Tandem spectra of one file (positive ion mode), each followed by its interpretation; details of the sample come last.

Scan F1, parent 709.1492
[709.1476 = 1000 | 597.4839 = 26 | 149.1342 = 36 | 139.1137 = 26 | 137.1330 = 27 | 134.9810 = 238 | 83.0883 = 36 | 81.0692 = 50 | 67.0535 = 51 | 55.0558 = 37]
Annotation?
Fragments with one fitting formula: 137.1330 C10H17+, 81.0692 C6H9+, 67.0535 C5H7+. tR 5.4 min.

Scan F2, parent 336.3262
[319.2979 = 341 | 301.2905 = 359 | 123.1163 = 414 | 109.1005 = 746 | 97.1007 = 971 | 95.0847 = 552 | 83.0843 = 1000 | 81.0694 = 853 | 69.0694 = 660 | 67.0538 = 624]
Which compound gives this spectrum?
Tentatively the lipid FA 22:2 amide (C22H41NO, [M+H]+). (p = 0.82). tR 5.4 min.
Fragment ions: 67.0538: C5H7+; 69.0694: C5H9+; 81.0694: C6H9+; 83.0843: C6H11+; 95.0847: C7H11+; 97.1007: C7H13+; 109.1005: C8H13+; 123.1163: C9H15+; 319.2979: C22H39O+ (NH3 lost)

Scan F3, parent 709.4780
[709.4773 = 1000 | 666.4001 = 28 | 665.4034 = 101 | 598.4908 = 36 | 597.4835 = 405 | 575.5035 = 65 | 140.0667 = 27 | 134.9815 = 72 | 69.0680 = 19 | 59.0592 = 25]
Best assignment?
Likely CCCCCC=CCC=CCCCCCCCC(=O)OC(COC(=O)CCCCCCCCCCCCCCC)COP(=O)(O)OC or a close isomer (C38H71O8P, [M+Na]+). Likely class: Glycerophospholipids. (p = 0.75). tR 5.9 min.
Possible structures for C38H71O8P [M+Na]+ (probability): CCCCCC=CCC=CCCCCCCCC(=O)OC(COC(=O)CCCCCCCCCCCCCCC)COP(=O)(O)OC: 0.32; not listed: 0.68
Fragment ions: 134.9815: CH5NaO4P+; 709.4773: C38H71NaO8P+ precursor

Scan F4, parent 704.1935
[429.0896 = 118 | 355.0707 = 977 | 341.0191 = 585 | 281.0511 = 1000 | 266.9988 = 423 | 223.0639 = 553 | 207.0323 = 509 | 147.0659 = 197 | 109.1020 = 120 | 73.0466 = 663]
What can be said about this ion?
Fragments with one fitting formula: 109.1020 C8H13+. tR 5.5 min.

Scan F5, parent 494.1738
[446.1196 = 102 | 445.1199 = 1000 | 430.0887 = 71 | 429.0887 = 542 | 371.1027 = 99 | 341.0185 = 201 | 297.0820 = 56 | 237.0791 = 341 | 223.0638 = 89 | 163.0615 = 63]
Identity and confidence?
Reads as siloxane background ion. This scan alone may not settle the call. (p = 0.93). tR 5.6 min.

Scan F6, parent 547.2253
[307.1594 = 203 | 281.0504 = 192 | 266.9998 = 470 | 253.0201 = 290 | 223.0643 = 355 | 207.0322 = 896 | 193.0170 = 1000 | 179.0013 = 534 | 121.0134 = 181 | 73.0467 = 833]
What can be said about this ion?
Reads as siloxane background ion. (p = 0.95). tR 6.1 min.

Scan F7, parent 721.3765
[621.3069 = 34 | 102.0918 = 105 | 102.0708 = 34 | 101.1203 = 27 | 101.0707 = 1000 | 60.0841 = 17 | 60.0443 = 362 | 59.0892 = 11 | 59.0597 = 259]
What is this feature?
Fragments with one fitting formula: 102.0918 C5H12NO+, 101.0707 C4H9N2O+, 60.0443 C2H6NO+, 59.0597 C2H7N2+. tR 7.2 min.

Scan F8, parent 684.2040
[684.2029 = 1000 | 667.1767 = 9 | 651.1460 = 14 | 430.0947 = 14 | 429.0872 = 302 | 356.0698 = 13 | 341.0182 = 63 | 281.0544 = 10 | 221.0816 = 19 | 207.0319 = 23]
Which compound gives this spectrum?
Reads as siloxane background ion. This scan alone may not settle the call. (p = 0.93). tR 6.5 min.

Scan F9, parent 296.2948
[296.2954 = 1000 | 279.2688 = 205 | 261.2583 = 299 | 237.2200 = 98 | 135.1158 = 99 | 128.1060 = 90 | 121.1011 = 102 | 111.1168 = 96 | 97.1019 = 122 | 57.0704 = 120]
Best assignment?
Tentatively the lipid FA 19:1 amide (C19H37NO, [M+H]+). (p = 0.64). tR 5.0 min.
Fragment ions: 57.0704: C4H9+; 97.1019: C7H13+ (C12H25NO lost); 111.1168: C8H15+ (C11H23NO lost); 121.1011: C9H13+ (C10H25NO lost); 128.1060: C7H14NO+ (C12H24 lost); 135.1158: C10H15+ (C9H23NO lost); 237.2200: C16H29O+ (C3H9N lost); 261.2583: C19H33+ (H2O + NH3 lost); 279.2688: C19H35O+ (NH3 lost); 296.2954: C19H38NO+ precursor

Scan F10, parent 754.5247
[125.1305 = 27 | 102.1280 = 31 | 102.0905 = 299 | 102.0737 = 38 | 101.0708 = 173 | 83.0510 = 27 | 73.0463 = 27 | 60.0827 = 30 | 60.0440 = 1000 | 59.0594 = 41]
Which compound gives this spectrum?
Fragments with one fitting formula: 101.0708 C4H9N2O+, 60.0440 C2H6NO+. tR 6.6 min.

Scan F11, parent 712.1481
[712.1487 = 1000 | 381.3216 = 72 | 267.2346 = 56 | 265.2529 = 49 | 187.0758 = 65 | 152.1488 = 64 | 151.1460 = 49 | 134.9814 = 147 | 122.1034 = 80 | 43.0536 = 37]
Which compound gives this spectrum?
Fragments with one fitting formula: 43.0536 C3H7+. tR 5.6 min.

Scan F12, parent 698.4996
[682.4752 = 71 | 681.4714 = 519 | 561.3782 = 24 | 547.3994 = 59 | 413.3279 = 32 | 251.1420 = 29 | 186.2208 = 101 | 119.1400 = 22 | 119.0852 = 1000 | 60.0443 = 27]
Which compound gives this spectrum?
Ion formula probably C42H68NO7+. (p = 0.72). tR 7.1 min.
Possible structures for C42H64O7 [M+NH4]+ (probability): CCCCCCCCCCCCCCCCCC(=O)OCC(O)C1OC(c2ccc(C)c(C)c2)OC2COC(c3ccc(C)c(C)c3)OC21: 0.33; not listed: 0.67
Fragment ions: 119.0852: C9H11+; 186.2208: C12H28N+; 547.3994: C33H55O6+ (C9H13NO lost); 681.4714: C42H65O7+ (NH3 lost)

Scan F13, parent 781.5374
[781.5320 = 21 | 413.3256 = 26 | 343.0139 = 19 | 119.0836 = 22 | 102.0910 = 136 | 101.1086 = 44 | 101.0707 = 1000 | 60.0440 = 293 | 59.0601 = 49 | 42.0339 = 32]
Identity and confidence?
Fragments with one fitting formula: 101.0707 C4H9N2O+, 60.0440 C2H6NO+. tR 7.0 min.

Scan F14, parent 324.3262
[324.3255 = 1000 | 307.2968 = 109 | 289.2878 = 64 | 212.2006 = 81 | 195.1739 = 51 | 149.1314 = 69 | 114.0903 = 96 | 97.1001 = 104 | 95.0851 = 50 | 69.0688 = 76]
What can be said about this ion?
Tentatively the lipid FA 21:1 amide (C21H41NO, [M+H]+). (p = 0.70). tR 5.6 min.
Fragment ions: 69.0688: C5H9+; 95.0851: C7H11+; 97.1001: C7H13+; 114.0903: C6H12NO+; 149.1314: C11H17+ (C10H25NO lost); 195.1739: C13H23O+ (C8H19N lost); 212.2006: C13H26NO+ (C8H16 lost); 289.2878: C21H37+ (H2O + NH3 lost); 307.2968: C21H39O+ (NH3 lost); 324.3255: C21H42NO+ precursor

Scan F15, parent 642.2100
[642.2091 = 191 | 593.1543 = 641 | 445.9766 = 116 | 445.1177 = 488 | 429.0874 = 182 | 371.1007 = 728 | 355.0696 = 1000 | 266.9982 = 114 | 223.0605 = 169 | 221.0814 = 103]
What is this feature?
Reads as siloxane background ion. (p = 0.95). tR 6.8 min.

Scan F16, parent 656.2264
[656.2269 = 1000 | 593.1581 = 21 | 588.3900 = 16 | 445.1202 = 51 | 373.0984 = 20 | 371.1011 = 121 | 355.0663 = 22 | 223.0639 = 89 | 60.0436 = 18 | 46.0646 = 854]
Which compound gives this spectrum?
Fragments with one fitting formula: 46.0646 C2H8N+. Tentative formulas, best first: C40H34NO8+ (91% of fragment height). tR 5.9 min.

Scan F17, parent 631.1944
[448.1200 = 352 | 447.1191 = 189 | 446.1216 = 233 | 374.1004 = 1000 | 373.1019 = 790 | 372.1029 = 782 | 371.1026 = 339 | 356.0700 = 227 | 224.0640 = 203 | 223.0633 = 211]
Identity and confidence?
Reads as siloxane background ion. This scan alone may not settle the call. (p = 0.93). tR 5.9 min.

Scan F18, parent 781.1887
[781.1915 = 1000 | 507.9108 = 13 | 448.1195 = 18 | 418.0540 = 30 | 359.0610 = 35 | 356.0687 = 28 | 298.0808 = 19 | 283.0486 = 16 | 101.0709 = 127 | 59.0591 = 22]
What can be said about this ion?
Fragments with one fitting formula: 101.0709 C4H9N2O+, 59.0591 C2H7N2+. tR 7.0 min.

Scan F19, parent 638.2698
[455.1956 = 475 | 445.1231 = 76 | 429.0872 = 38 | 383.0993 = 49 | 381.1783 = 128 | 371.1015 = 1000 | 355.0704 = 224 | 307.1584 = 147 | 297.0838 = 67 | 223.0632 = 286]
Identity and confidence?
Reads as siloxane background ion. This scan alone may not settle the call. (p = 0.93). tR 6.6 min.

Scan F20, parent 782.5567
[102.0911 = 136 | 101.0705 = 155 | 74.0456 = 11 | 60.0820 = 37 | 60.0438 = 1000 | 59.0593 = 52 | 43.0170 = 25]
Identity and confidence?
Fragments with one fitting formula: 101.0705 C4H9N2O+, 60.0438 C2H6NO+, 59.0593 C2H7N2+. tR 7.0 min.

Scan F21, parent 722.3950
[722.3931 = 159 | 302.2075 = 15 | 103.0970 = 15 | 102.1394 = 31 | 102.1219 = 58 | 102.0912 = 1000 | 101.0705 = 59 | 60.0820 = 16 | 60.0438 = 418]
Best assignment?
Fragments with one fitting formula: 101.0705 C4H9N2O+, 60.0438 C2H6NO+. tR 6.1 min.

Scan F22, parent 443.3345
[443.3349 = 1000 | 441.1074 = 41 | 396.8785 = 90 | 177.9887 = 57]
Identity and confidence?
Ion formula probably C23H48NaO6+. This scan alone may not settle the call. tR 6.7 min.

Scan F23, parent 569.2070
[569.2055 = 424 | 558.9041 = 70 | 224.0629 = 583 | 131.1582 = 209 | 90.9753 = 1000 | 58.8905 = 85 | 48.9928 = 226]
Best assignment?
Ion formula probably C30H34ClN2O7+. This scan alone may not settle the call. tR 6.2 min.

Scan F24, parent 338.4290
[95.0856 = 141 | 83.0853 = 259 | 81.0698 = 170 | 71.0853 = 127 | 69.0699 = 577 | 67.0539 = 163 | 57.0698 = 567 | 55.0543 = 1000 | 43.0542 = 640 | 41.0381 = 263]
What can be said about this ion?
Fragments with one fitting formula: 95.0856 C7H11+, 83.0853 C6H11+, 81.0698 C6H9+, 71.0853 C5H11+, 69.0699 C5H9+, 67.0539 C5H7+, 57.0698 C4H9+, 55.0543 C4H7+, 43.0542 C3H7+, 41.0381 C3H5+. tR 6.0 min.

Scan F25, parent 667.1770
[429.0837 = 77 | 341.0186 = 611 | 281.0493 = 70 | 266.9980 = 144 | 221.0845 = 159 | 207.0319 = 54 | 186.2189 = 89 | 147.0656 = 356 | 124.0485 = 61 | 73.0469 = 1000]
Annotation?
Reads as siloxane background ion. (p = 0.95). tR 6.5 min.

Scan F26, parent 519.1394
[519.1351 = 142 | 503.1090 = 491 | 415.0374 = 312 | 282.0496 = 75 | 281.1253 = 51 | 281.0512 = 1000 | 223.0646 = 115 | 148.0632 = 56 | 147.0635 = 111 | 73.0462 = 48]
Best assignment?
Reads as siloxane background ion. (p = 0.95). tR 6.3 min.

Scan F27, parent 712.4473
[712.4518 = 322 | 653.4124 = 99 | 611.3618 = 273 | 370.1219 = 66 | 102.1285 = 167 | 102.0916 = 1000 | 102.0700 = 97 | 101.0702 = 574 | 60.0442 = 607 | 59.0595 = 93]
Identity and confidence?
Fragments with one fitting formula: 102.1285 C6H16N+, 102.0916 C5H12NO+, 101.0702 C4H9N2O+, 60.0442 C2H6NO+, 59.0595 C2H7N2+. tR 6.9 min.

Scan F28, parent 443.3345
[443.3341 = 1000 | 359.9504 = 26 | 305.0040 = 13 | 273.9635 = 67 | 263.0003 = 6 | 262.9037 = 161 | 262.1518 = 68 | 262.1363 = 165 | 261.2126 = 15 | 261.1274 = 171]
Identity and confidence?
Ion formula probably C23H48NaO6+. This scan alone may not settle the call. tR 5.8 min.

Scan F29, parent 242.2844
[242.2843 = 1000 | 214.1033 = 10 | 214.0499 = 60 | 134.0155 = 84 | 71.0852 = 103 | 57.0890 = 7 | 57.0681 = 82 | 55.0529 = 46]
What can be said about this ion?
The ion is C16H36N+. tR 5.7 min.

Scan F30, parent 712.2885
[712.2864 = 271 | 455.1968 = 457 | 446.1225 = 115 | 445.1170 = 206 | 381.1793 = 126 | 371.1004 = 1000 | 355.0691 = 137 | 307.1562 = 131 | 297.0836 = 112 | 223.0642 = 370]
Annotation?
Reads as siloxane background ion. This scan alone may not settle the call. (p = 0.93). tR 7.2 min.

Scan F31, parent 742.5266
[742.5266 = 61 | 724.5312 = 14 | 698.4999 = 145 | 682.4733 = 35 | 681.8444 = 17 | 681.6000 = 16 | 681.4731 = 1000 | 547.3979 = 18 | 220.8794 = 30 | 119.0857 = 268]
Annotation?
Fragments with one fitting formula: 119.0857 C9H11+. Tentative formulas, best first: C44H72NO8+ (66% of fragment height). tR 7.1 min.

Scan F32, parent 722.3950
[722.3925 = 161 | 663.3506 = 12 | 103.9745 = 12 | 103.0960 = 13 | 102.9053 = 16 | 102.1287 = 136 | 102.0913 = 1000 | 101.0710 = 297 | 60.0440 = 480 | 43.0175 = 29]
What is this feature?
Fragments with one fitting formula: 101.0710 C4H9N2O+, 60.0440 C2H6NO+. tR 7.2 min.

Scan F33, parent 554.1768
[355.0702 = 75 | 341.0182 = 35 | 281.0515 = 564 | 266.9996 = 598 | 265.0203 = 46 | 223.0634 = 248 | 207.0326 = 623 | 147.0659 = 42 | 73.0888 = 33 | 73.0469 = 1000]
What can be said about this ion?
Reads as siloxane background ion. (p = 0.95). tR 5.2 min.

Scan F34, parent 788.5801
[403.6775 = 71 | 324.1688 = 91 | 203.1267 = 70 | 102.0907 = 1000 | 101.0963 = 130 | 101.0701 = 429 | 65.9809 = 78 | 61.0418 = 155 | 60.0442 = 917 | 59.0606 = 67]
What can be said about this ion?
Fragments with one fitting formula: 101.0963 C6H13O+, 101.0701 C4H9N2O+, 60.0442 C2H6NO+, 59.0606 C2H7N2+. tR 7.2 min.

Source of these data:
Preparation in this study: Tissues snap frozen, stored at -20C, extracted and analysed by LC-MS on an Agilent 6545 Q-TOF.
Run type: standard
Title: Thapsia Chemical Defense
Tags: Thapsia, Chemical defense, Thapsigargin, Nortrilobolide
